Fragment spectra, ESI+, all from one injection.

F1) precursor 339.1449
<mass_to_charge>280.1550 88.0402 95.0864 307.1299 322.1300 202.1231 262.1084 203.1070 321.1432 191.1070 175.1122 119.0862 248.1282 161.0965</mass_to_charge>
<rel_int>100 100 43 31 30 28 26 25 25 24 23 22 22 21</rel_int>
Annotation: Tentative composition C17H23O7+. Elutes at 4.7 min.

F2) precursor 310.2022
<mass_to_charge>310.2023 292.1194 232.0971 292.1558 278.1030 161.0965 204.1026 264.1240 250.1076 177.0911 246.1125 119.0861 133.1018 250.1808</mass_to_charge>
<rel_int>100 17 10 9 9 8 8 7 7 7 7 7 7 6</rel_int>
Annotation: Ion C17H28NO4+, likely [M+H]+ of C17H27NO4; structure open. Elutes at 4.7 min.

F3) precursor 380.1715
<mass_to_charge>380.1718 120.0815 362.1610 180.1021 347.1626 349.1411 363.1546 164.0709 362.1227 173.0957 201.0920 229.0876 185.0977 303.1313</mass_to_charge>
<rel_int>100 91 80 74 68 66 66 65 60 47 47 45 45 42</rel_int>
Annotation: Tentative composition C19H26NO7+. (p = 0.85). Elutes at 4.7 min.
Peak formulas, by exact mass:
m/z 120.0815 C8H10N+
m/z 164.0709 C9H10NO2+
m/z 173.0957 C12H13O+
m/z 180.1021 C10H14NO2+
m/z 185.0977 C13H13O+
m/z 201.0920 C13H13O2+
m/z 229.0876 C14H13O3+
m/z 303.1313 C13H21NO7+•
m/z 362.1610 C19H24NO6+ loss of H2O
m/z 380.1718 C19H26NO7+ precursor

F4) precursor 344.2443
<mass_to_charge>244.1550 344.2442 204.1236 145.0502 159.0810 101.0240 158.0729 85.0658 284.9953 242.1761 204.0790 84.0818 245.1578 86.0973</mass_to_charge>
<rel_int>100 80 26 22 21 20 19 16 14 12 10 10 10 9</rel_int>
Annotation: Tentative composition C18H34NO5+. (p = 0.75). Elutes at 4.6 min.
Peak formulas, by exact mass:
m/z 84.0818 C5H10N+
m/z 85.0658 C5H9O+
m/z 86.0973 C5H12N+
m/z 101.0240 C4H5O3+
m/z 145.0502 C6H9O4+
m/z 158.0729 C11H10O+•
m/z 159.0810 C11H11O+
m/z 204.1236 C9H18NO4+
m/z 242.1761 C13H24NO3+
m/z 244.1550 C12H22NO4+
m/z 344.2442 C18H34NO5+ precursor

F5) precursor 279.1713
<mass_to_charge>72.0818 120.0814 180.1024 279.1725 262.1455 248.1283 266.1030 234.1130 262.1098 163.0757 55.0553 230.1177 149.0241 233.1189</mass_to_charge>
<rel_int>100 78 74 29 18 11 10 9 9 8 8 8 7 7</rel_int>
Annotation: Tentatively COC(=O)C(Cc1ccccc1)NC(=O)C(N)C(C)C or a related isomer (C15H22N2O3, [M+H]+). (p = 0.54). Elutes at 4.7 min.
Peak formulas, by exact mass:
m/z 55.0553 C4H7+
m/z 72.0818 C4H10N+
m/z 120.0814 C8H10N+
m/z 149.0241 C8H5O3+
m/z 163.0757 C10H11O2+
m/z 180.1024 C10H14NO2+ loss of C5H9NO
m/z 230.1177 C14H16NO2+ loss of CH7NO
m/z 233.1189 C14H17O3+ loss of CH6N2
m/z 234.1130 C13H16NO3+ loss of C2H7N
m/z 248.1283 C14H18NO3+ loss of CH5N
m/z 262.1455 C15H20NO3+ loss of NH3
m/z 279.1725 C15H23N2O3+ precursor
Candidates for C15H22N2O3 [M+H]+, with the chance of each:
COC(=O)C(Cc1ccccc1)NC(=O)C(N)C(C)C (54%)
methyl 2-(2-aminopentanoylamino)-3-phenylpropanoate, CCCC(N)C(=O)NC(Cc1ccccc1)C(=O)OC (8%)
something else (38%)

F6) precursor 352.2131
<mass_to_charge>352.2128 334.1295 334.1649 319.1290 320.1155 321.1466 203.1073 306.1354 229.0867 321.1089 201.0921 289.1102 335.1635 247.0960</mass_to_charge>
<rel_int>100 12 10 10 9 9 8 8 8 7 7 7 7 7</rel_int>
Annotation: Tentative composition C19H30NO5+. Elutes at 4.8 min.

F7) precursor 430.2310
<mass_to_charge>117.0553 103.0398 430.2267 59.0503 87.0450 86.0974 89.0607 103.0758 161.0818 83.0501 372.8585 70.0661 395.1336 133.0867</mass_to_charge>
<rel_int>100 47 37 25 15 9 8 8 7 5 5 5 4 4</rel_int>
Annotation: [M+NH4]+ of C17H32O11; best candidate, uncertain: COC(=O)COCCOCCOCCOCCOCCOCCOCC(=O)O. (p = 0.52). Elutes at 4.7 min.
Peak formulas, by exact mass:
m/z 59.0503 C3H7O+
m/z 83.0501 C5H7O+
m/z 87.0450 C4H7O2+
m/z 89.0607 C4H9O2+
m/z 103.0398 C4H7O3+
m/z 103.0758 C5H11O2+
m/z 117.0553 C5H9O3+
m/z 161.0818 C7H13O4+
m/z 430.2267 C17H36NO11+ precursor
Candidates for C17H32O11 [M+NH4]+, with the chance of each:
COC(=O)COCCOCCOCCOCCOCCOCCOCC(=O)O (52%)
something else (48%)

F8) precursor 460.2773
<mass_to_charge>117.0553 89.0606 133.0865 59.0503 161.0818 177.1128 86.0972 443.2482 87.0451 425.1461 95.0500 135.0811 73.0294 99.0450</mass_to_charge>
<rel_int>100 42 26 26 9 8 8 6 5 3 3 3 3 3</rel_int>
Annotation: [M+NH4]+ of C19H38O11; best candidate, uncertain: COC(=O)COCCOCCOCCOCCOCCOCCOCCOCCO. Likely class: Carboxylic acids and derivatives. (p = 0.53). Elutes at 4.7 min.
Peak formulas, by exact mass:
m/z 59.0503 C3H7O+
m/z 87.0451 C4H7O2+
m/z 89.0606 C4H9O2+
m/z 117.0553 C5H9O3+
m/z 161.0818 C7H13O4+
m/z 177.1128 C8H17O4+
m/z 443.2482 C19H39O11+ loss of NH3
Candidates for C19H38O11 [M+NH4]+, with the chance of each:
COC(=O)COCCOCCOCCOCCOCCOCCOCCOCCO (53%)
O=C(O)CCOCCOCCOCCOCCOCCOCCOCCOCCO (15%)
something else (32%)

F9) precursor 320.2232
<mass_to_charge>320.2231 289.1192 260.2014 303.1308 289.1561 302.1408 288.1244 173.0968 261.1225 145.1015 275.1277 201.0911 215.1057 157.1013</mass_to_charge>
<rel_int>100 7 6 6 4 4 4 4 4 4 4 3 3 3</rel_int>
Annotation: Tentative composition C19H30NO3+. Elutes at 4.8 min.

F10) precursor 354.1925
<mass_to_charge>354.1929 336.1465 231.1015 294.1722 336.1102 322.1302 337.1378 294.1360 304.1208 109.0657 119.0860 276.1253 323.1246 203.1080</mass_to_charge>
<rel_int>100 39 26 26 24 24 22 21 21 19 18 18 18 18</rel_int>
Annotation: Probably not a sample metabolite as such: calcium adduct ion, CaC12H32N3O6+. (p = 0.63). Elutes at 4.8 min.

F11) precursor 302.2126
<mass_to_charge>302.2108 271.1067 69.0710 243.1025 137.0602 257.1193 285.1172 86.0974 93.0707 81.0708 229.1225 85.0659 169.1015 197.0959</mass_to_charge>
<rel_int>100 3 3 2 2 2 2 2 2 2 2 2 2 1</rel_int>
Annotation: Tentative composition C19H28NO2+. This scan alone may not settle the call. (p = 0.71). Elutes at 4.8 min.
Peak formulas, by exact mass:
m/z 69.0710 C5H9+
m/z 81.0708 C6H9+
m/z 85.0659 C5H9O+
m/z 93.0707 C7H9+
m/z 137.0602 C8H9O2+
m/z 169.1015 C13H13+
m/z 229.1225 C15H17O2+ loss of C4H11N
m/z 302.2108 C19H28NO2+ precursor

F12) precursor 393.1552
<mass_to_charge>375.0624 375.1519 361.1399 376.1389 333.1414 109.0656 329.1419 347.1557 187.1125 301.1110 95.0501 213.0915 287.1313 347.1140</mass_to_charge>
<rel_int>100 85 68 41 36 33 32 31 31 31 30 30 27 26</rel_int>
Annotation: Precursor loses C2H6O to 347.1140, C6H12O6 to 213.0915. Fragments with one fitting formula: 95.0501 C6H7O+. No formula scored well. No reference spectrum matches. Elutes at 4.7 min.

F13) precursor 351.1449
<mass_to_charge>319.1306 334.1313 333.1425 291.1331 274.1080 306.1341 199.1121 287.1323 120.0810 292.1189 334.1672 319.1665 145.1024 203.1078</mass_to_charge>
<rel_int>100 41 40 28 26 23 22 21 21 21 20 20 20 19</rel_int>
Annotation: Fragments with one fitting formula: 145.1024 C11H13+, 120.0810 C8H10N+. No formula scored well. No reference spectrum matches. Elutes at 4.7 min.

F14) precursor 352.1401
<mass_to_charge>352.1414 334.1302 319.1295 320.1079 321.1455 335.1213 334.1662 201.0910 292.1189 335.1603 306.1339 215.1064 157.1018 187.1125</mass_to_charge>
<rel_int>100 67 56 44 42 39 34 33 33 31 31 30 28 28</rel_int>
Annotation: Tentative composition C17H22NO7+. (p = 0.72). Elutes at 4.7 min.
Peak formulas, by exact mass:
m/z 157.1018 C12H13+
m/z 187.1125 C13H15O+
m/z 201.0910 C13H13O2+
m/z 215.1064 C14H15O2+
m/z 292.1189 C15H18NO5+ loss of C2H4O2
m/z 306.1339 C16H20NO5+ loss of CH2O2
m/z 334.1302 C17H20NO6+ loss of H2O
m/z 352.1414 C17H22NO7+ precursor

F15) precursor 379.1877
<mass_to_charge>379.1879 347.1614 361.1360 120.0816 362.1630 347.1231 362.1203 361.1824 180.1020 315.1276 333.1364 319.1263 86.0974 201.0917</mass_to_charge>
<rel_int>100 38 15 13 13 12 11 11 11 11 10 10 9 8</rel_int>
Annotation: Precursor loses NH3 to 362.1630, CH4O to 347.1614. Fragments with one fitting formula: 120.0816 C8H10N+, 86.0974 C5H12N+. No formula scored well. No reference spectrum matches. Elutes at 4.7 min.

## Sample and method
Listed for the study as a whole: Synechococcus, environmental samples
MS platform: Q Exactive
Run details: method: Pos mode, MS2
Study: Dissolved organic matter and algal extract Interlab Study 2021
Keywords: Marine water, Phytoplankton
